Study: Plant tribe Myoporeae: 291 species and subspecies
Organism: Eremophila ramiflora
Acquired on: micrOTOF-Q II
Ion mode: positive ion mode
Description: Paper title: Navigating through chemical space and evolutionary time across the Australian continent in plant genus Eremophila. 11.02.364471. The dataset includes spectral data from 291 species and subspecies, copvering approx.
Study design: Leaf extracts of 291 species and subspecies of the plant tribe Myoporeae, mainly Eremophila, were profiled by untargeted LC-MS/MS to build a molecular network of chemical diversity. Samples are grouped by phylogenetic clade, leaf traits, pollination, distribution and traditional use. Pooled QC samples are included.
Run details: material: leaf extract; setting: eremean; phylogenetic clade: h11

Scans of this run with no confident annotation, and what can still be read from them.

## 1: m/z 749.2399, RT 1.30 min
149.0593;73(C9H9O2+) 167.0711;60(C9H11O3+) 177.0547;120(C10H9O3+) 195.0651;999(C10H11O4+) 196.0690;85 213.0759;805(C10H13O5+) 214.0798;88
Annotation?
Best ion formula, uncertain: C32H45O20+. A better scan would help confirm this.
Candidates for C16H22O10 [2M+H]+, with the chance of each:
- Swertiamarin, C=CC1C(OC2OC(CO)C(O)C(O)C2O)OC=C2C(=O)OCCC21O, p=27%
- CC1CC(=O)C2(O)C(C=O)=COC(OC3OC(CO)C(O)C(O)C3O)C12 (in silico), p=6%
- not listed, p=67%

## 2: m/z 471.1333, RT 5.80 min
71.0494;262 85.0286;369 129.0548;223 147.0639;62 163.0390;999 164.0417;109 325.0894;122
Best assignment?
Reads as metal adduct ion.

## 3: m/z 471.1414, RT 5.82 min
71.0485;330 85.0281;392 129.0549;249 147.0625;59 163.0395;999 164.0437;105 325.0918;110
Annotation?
Reads as metal adduct ion.

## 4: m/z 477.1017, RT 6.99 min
163.0409;235 301.0689;999(C16H13O6+) 302.0730;208 325.0922;77(C15H17O8+) 477.1041;52(C22H21O12+ (precursor))
Identity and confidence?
Likely formula C22H20O12 ([M+H]+, ion C22H21O12+). A better scan would help confirm this.

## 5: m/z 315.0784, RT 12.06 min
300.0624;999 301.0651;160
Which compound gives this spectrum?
Reads as metal adduct ion.

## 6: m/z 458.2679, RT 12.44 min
109.1056;106 123.1175;193(C9H15+) 127.1113;427(C8H15O+) 137.1296;115 139.1135;84 143.0857;77(C11H11+) 151.1077;103(C5H15N2O3+) 165.1276;85(C11H17O+) 169.1211;84(C10H17O2+) 179.1146;133 181.1216;174(C11H17O2+) 193.1189;120(C7H17N2O4+) 201.1564;74 207.1407;87 211.1340;447(C12H19O3+) 212.1392;89 231.1360;206 235.1351;90 239.1271;508(C13H19O4+) 240.1321;99 245.1581;131 253.1509;84 289.2115;90(C14H29N2O4+) 301.2184;205(C20H29O2+) 319.2248;999 320.2213;246 337.2480;172(C19H33N2O3+) 338.2397;115(C18H32N3O3+)
Which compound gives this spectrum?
Best ion formula, uncertain: C25H36N3O5+. The call may need more than this one scan.

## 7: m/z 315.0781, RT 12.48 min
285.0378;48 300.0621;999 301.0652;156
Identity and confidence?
Reads as metal adduct ion.

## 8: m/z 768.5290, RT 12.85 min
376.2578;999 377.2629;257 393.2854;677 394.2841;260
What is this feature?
Best ion formula, uncertain: C42H70N7O6+. This ion alone may not settle the call.

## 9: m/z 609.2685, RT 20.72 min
531.2393;81 591.2534;135(C32H40NaO9+) 592.2606;82 593.2554;39 609.2655;999(C32H42NaO10+ (precursor))
Annotation?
Best ion formula, uncertain: C32H42NaO10+. A better scan would help confirm this.

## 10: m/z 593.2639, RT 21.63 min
113.1123;30 123.1135;31 411.2682;34 533.2450;75(C30H38NaO7+) 593.2716;999(C32H42NaO9+ (precursor))
What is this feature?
Best ion formula, uncertain: C32H42NaO9+. A better scan would help confirm this.

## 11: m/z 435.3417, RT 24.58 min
107.0827;175 109.1022;77(C8H13+) 133.1005;116(C10H13+) 135.1230;85 161.0931;293 179.1065;999(C11H15O2+) 180.1075;155 197.1116;99 377.3251;55
Best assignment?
Likely formula C27H46O4 ([M+H]+, ion C27H47O4+). A better scan would help confirm this.
Candidates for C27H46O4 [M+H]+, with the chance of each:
- 3-O-palmitoylloliolide, CCCCCCCCCCCCCCCC(=O)OC1CC(C)(C)C2=CC(=O)OC2(C)C1, p=42%
- not listed, p=58%

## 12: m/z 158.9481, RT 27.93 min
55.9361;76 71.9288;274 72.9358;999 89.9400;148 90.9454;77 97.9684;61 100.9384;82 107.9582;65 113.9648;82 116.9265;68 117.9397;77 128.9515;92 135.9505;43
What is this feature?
Reads as inorganic or metal-containing ion.
